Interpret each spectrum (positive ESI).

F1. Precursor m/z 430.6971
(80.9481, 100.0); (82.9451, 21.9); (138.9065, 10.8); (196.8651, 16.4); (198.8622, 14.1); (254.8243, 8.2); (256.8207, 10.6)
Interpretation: Reads as inorganic or metal-containing ion. (p = 0.80). Retention time: 41 s.

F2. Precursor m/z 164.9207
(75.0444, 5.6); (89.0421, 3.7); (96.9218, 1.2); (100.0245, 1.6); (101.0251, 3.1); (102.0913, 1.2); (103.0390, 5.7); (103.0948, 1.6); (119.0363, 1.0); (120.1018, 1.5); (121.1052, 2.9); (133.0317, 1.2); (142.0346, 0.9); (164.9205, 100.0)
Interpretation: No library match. No formula scored well. Retention time: 38 s.

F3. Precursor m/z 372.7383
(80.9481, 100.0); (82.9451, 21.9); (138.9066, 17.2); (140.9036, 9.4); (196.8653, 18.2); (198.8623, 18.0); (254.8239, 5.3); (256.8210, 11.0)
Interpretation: Reads as inorganic or metal-containing ion. (p = 0.80). Retention time: 40 s.

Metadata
Species named by the depositors: Coral
MS platform: Q Exactive
Study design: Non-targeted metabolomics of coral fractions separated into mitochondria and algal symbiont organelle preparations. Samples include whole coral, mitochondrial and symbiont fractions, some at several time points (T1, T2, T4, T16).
Material: whole coral
Title: Coral Organelles
